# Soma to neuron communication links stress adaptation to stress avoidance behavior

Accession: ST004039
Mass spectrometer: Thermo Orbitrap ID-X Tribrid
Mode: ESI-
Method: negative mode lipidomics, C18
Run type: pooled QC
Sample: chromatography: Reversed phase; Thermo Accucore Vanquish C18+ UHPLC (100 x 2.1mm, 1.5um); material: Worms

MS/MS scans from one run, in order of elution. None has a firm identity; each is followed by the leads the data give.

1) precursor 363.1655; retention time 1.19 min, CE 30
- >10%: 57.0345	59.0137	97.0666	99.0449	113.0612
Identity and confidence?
Ion formula probably C16H27O9-. Estimated probability 0.78. The spectrum may be mixed.
Assigned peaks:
57.0345: C3H5O-
59.0137: C2H3O2-
97.0666: C6H9O-
99.0449: C5H7O2-
113.0612: C6H9O2-

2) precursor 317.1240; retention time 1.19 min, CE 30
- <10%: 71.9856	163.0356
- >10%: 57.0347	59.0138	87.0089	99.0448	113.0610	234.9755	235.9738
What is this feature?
Ion formula probably C14H21O8-. This ion alone may not settle the call. Estimated probability 0.89. The spectrum may be mixed.
Assigned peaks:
57.0347: C3H5O-
59.0138: C2H3O2-
87.0089: C3H3O3-
99.0448: C5H7O2-
113.0610: C6H9O2-

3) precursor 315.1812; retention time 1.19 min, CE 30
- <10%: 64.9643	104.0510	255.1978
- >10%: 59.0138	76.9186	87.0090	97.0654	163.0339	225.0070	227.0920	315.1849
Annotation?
The ion is C16H27O6-. This scan alone may not settle the call. Estimated probability 0.97. The spectrum may be mixed.
Assigned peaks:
59.0138: C2H3O2-
87.0090: C3H3O3-
97.0654: C6H9O-
227.0920: C11H15O5- (loss of C5H12O)
315.1849: C16H27O6- (precursor)

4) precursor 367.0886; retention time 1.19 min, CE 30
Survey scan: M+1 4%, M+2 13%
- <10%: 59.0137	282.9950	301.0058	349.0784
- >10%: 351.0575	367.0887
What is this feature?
Likely metal adduct ion. Estimated probability 0.60.

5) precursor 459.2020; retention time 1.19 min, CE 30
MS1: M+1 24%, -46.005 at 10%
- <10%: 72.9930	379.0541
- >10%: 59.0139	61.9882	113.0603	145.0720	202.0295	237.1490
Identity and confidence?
Ion formula probably C25H31O8-. This scan alone may not settle the call. Estimated probability 0.88.
Assigned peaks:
59.0139: C2H3O2-
72.9930: C2HO3-
113.0603: C6H9O2-
237.1490: C14H21O3-

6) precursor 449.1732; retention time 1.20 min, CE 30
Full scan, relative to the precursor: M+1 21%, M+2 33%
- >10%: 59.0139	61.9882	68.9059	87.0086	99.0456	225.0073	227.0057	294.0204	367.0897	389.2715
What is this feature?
Ion formula probably C24H30ClO6-. This ion alone may not settle the call. Much of the strong signal is not assigned to this ion.

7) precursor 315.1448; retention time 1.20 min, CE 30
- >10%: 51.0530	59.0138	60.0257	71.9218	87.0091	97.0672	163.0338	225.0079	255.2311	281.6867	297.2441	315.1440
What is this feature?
Ion formula probably C15H23O7-. This scan alone may not settle the call. The spectrum may be mixed.

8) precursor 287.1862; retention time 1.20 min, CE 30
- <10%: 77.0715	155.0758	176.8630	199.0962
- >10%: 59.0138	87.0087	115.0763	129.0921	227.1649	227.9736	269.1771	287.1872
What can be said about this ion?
Ion formula probably C15H27O5-. Estimated probability 0.62. The spectrum may be mixed.
Assigned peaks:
59.0138: C2H3O2-
87.0087: C3H3O3-
115.0763: C6H11O2-
129.0921: C7H13O2-
227.1649: C13H23O3- (loss of C2H4O2)
287.1872: C15H27O5- (precursor)
